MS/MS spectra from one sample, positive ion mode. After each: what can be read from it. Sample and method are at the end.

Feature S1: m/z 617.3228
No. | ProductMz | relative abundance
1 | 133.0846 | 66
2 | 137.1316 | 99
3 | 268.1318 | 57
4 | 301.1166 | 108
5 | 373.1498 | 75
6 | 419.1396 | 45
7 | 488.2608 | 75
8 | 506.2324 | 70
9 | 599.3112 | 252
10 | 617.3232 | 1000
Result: Neutral losses: H2O to 599.3112. By mass alone: 137.1316 C10H17+. No formula scored well. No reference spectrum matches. It comes off at 430 s.

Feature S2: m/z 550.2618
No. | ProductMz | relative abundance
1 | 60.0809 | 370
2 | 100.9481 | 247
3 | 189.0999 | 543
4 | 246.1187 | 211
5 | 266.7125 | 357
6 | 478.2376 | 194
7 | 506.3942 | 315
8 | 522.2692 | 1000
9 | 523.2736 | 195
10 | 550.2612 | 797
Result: Neutral losses: CO to 522.2692. By mass alone: 60.0809 C3H10N+. No formula scored well. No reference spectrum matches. It comes off at 434 s.

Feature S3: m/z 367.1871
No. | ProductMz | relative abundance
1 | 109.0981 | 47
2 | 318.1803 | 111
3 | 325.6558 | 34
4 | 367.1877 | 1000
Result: Ion formula probably C21H28NaO4+. It comes off at 437 s.

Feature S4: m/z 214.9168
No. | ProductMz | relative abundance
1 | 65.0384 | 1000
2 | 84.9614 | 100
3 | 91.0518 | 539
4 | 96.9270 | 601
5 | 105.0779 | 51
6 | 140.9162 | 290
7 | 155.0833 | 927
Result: Neutral losses: C2H2O3 to 140.9162. No formula scored well. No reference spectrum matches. It comes off at 442 s.

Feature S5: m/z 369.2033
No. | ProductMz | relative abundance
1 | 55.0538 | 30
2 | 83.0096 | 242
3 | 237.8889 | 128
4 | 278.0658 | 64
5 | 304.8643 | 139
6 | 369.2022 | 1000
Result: Ion formula probably C21H30NaO4+. It comes off at 449 s.

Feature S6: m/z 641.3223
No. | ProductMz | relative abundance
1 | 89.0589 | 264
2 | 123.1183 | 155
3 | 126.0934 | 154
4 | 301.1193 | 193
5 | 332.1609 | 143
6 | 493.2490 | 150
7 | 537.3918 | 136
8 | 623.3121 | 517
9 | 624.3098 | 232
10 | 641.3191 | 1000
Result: Neutral losses: H2O to 623.3121. By mass alone: 89.0589 C4H9O2+. No formula scored well. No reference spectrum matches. It comes off at 453 s.

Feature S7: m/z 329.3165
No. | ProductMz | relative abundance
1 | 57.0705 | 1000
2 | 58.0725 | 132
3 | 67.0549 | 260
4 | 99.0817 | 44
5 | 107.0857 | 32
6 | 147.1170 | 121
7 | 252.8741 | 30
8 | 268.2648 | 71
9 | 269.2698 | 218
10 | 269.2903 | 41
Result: Ion formula C19H41N2O2+; adduct and structure open. A better scan would help confirm this. Estimated probability 0.95. It comes off at 461 s.
Peaks:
268.2648 = C17H34NO+ loss of C2H7NO
147.1170 = C11H15+
67.0549 = C5H7+
57.0705 = C4H9+
Ranked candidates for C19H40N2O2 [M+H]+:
N,N-dimethyl-3-(tetradecanoylamino)propan-1-amine oxide, CCCCCCCCCCCCCC(=O)NCCC[N+](C)(C)[O-] (0.25)
N-[2-(2-hydroxyethylamino)ethyl]pentadecanamide, CCCCCCCCCCCCCCC(=O)NCCNCCO (0.03)
6-(2-hydroxyethylamino)-N-undecylhexanamide, CCCCCCCCCCCNC(=O)CCCCCNCCO (0.03)
not listed (0.69)

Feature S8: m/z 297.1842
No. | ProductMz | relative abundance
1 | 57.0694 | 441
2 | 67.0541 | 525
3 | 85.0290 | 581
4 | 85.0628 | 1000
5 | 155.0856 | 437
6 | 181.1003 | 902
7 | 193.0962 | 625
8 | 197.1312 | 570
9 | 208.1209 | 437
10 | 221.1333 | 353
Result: Ion formula C20H25O2+; adduct and structure open. A better scan would help confirm this. Estimated probability 0.95. It comes off at 462 s.
Peaks:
221.1333 = C17H17+ loss of C3H8O2
197.1312 = C15H17+
181.1003 = C14H13+
155.0856 = C12H11+
85.0290 = C4H5O2+
67.0541 = C5H7+
57.0694 = C4H9+

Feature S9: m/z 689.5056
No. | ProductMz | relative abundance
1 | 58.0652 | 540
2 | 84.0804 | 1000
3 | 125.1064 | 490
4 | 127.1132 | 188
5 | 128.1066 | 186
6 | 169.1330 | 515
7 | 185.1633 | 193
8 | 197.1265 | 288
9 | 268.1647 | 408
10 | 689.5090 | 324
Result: By mass alone: 125.1064 C7H13N2+, 84.0804 C5H10N+, 58.0652 C3H8N+. No formula scored well. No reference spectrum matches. It comes off at 475 s.

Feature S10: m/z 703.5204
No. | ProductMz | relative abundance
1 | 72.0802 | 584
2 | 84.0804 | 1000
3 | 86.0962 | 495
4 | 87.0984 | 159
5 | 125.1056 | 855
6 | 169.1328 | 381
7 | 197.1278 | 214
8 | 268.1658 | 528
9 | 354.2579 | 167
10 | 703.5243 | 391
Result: By mass alone: 86.0962 C5H12N+, 84.0804 C5H10N+, 72.0802 C4H10N+. No formula scored well. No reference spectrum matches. It comes off at 490 s.

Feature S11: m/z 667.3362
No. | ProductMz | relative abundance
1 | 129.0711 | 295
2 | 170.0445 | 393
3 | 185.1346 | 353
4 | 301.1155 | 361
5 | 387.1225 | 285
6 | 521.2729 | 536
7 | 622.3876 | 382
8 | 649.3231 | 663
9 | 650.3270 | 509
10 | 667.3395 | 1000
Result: Neutral losses: H2O to 649.3231. No formula scored well. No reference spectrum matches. It comes off at 496 s.

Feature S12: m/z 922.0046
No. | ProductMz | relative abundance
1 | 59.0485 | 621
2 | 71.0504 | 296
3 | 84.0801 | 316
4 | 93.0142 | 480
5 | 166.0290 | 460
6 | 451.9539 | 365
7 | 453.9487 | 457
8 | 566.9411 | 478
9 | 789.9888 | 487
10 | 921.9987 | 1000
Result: By mass alone: 84.0801 C5H10N+, 59.0485 C3H7O+. No formula scored well. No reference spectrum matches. It comes off at 506 s.

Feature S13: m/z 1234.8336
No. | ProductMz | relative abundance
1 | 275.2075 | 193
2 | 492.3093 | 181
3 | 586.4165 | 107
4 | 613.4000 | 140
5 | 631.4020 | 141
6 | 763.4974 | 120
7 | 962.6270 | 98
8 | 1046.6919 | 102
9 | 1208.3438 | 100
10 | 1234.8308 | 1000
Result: Ion formula probably C62H112N11O14+. Likely class: Peptidomimetics. Estimated probability 0.81. It comes off at 509 s.
Peaks:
1234.8308 = C62H112N11O14+ (precursor)
275.2075 = C12H27N4O3+
Ranked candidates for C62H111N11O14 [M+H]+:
CCC(=O)CC(O)CC(C)CC(NC(=O)C1CC(C)CN1C(=O)C=CC(C)CC)C(=O)NC(C(=O)NC(C)(C)C(=O)NC(CC(C)C)C(=O)NC(CC(C)C)C(=O)NC(C)(C)C(=O)NC(C)(C)C(=O)NCCC(=O)NC(C)CCCON)C(O)C(C)C (0.35)
CCC(=O)CC(O)CC(C)CC(NC(=O)C1CC(C)CN1C(=O)C=CC(C)CC)C(=O)NC(C(=O)NC(C)(C)C(=O)NC(CC(C)C)C(=O)NC(CC(C)C)C(=O)NC(C)(C)C(=O)NC(C)(C)C(=O)NCCC(=O)N(O)C(C)CN(C)C)C(O)C(C)C (0.11)
Leucinostatin K, CCC(=O)CC(O)CC(C)CC(NC(=O)C1CC(C)CN1C(=O)C=CC(C)CC)C(=O)NC(C(=O)NC(C)(C)C(=O)NC(CC(C)C)C(=O)NC(CC(C)C)C(=O)NC(C)(C)C(=O)NC(C)(C)C(=O)NCCC(=O)NC(C)C[N+](C)(C)[O-])C(O)C(C)C (0.08)
not listed (0.46)

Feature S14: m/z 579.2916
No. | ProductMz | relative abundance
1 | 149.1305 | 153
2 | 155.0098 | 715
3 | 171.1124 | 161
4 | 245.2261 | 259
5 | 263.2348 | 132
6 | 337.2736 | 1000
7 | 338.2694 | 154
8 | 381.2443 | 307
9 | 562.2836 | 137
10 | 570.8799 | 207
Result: A weak lead: LPI 18:2, C27H49O12P, [M+H-H2O]+. Estimated probability 0.58. It comes off at 514 s.
Peaks:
381.2443 = C25H33O3+
337.2736 = C21H37O3+
245.2261 = C18H29+
155.0098 = C3H8O5P+

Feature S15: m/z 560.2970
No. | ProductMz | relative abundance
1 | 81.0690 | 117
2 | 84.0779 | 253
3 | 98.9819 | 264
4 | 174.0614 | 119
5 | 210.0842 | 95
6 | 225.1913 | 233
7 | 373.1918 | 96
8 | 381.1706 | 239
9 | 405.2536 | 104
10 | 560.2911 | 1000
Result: By mass alone: 81.0690 C6H9+. No formula scored well. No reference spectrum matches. It comes off at 515 s.

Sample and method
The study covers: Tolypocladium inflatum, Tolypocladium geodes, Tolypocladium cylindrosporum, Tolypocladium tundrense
MS platform: 6545 Q-TOF LC/MS
Preparation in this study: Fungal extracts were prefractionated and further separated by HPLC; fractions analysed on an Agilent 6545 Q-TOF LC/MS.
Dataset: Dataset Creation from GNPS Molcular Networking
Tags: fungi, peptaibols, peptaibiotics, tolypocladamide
